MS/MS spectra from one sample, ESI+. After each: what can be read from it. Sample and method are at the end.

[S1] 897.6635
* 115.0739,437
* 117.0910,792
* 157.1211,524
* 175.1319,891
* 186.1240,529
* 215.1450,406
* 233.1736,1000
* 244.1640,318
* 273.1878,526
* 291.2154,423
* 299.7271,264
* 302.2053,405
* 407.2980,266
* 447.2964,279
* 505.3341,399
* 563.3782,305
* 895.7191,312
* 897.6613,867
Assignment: By mass alone: 117.0910 C6H13O2+. Formula: undetermined. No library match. Eluted at 647 s.

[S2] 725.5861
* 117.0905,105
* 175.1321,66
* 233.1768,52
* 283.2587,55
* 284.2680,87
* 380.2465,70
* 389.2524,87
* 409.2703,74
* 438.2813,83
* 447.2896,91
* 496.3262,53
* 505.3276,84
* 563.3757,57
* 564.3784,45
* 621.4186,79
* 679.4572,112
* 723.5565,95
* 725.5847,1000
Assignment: Best ion formula, uncertain: C41H82NaO8+. This ion alone may not settle the call. Eluted at 647 s.

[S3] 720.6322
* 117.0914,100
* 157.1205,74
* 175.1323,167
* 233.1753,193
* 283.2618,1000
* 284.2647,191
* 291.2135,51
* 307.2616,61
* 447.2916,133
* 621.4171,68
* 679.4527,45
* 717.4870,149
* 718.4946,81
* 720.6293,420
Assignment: [M+NH4]+ of C41H82O8; a weak lead is CCCCCCCCCCCCCCCC(=O)OCCOCCOCCOCCOCCOCCOCCCCCCCCCCCCC or something close to it. This scan alone may not settle the call. Estimated probability 0.59. Eluted at 647 s.
Assigned peaks: 720.6293 C41H86NO8+ precursor | 307.2616 C20H35O2+ | 283.2618 C18H35O2+ | 233.1753 C12H25O4+ | 175.1323 C9H19O3+ | 117.0914 C6H13O2+
Structure candidates for C41H82O8 [M+NH4]+, most likely first: CCCCCCCCCCCCCCCC(=O)OCCOCCOCCOCCOCCOCCOCCCCCCCCCCCCC (0.59) | not listed (0.41)

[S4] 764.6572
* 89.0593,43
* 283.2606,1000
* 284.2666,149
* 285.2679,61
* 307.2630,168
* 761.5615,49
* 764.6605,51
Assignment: Best ion formula, uncertain: C43H90NO9+. This scan alone may not settle the call. Eluted at 648 s.

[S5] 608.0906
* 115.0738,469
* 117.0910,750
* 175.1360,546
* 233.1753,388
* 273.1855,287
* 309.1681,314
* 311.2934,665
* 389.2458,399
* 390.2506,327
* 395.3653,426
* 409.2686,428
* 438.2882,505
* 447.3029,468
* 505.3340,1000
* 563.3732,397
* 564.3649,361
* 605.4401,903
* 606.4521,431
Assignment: By mass alone: 117.0910 C6H13O2+. Formula: undetermined. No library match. Eluted at 648 s.

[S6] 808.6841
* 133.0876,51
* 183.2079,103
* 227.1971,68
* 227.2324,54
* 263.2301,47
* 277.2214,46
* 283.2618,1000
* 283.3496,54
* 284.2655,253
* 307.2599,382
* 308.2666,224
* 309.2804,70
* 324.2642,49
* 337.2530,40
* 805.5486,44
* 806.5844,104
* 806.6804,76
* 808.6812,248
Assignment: Best ion formula, uncertain: C45H94NO10+. This scan alone may not settle the call. Eluted at 650 s.

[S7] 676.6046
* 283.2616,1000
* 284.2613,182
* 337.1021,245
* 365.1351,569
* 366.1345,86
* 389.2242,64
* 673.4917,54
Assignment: Likely CCCCCCCCCCCCCCCC(=O)OCCOCCOCCOCCOCCOCCCCCCCCCCCCC or a close isomer (C39H78O7, [M+NH4]+). Estimated probability 0.71. Eluted at 650 s.
Assigned peaks: 283.2616 C18H35O2+
Structure candidates for C39H78O7 [M+NH4]+, most likely first: CCCCCCCCCCCCCCCC(=O)OCCOCCOCCOCCOCCOCCCCCCCCCCCCC (0.71) | not listed (0.29)

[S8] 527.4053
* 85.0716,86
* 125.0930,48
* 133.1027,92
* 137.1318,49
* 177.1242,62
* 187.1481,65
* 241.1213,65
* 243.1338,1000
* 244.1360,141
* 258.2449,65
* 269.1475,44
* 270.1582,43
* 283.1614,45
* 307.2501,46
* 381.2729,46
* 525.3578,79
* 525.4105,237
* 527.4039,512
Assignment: Best ion formula, uncertain: C32H56NaO4+. Estimated probability 0.54. Eluted at 651 s.
Assigned peaks: 527.4039 C32H56NaO4+ precursor | 243.1338 C14H20NaO2+ | 187.1481 C14H19+ | 177.1242 C10H18NaO+ | 137.1318 C10H17+ | 125.0930 C6H14NaO+

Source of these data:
Organism: Homo sapiens
Instrument: maXis
Study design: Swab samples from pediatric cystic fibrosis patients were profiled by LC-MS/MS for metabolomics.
Clinical group: pediatric cystic fibrosis
Method: maXis LC-MS/MS
Data set: Pediatric CF samples
